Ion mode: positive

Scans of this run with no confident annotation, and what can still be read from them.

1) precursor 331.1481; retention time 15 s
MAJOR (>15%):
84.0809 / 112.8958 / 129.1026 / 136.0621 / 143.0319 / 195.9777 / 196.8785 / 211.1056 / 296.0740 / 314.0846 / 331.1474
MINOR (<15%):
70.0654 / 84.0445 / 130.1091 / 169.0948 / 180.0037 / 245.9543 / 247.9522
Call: Composition C12H24N2NaO7+; not identified further. Another ion of the same compound would help confirm this. Some main peaks are unassigned, so the spectrum may be mixed.

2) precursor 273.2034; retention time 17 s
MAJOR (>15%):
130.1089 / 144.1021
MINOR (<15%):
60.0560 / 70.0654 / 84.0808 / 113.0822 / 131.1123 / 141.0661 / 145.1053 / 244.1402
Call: Best ion formula, uncertain: C11H25N6O2+. Another ion of the same compound would help confirm this.
Peak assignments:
- 144.1021: C7H14NO2+ (loss of C4H11N5)
- 141.0661: C6H9N2O2+ (loss of C5H16N4)
- 113.0822: C4H9N4+ (loss of C7H16N2O2)

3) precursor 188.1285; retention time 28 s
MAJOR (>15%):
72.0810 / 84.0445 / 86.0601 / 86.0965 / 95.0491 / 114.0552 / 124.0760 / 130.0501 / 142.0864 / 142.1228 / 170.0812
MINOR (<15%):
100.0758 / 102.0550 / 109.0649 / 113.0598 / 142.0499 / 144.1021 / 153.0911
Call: Ion C9H18NO3+, likely [M+H]+ of C9H17NO3; structure open.
Peak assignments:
- 153.0911: C9H13O2+ (loss of H2O + NH3)
- 144.1021: C7H14NO2+ (loss of C2H4O)
- 142.1228: C8H16NO+ (loss of CH2O2)
- 142.0864: C7H12NO2+ (loss of C2H6O)
- 130.0501: C5H8NO3+ (loss of C4H10)
- 124.0760: C7H10NO+ (loss of C2H8O2)
- 114.0552: C5H8NO2+ (loss of C4H10O)
- 113.0598: C6H9O2+ (loss of C3H9NO)
- 109.0649: C7H9O+ (loss of C2H9NO2)
- 102.0550: C4H8NO2+ (loss of C5H10O)
- 100.0758: C5H10NO+ (loss of C4H8O2)
- 95.0491: C6H7O+ (loss of C3H11NO2)
- 86.0965: C5H12N+ (loss of C4H6O3)
- 86.0601: C4H8NO+ (loss of C5H10O2)
- 84.0445: C4H6NO+ (loss of C5H12O2)
- 72.0810: C4H10N+ (loss of C5H8O3)
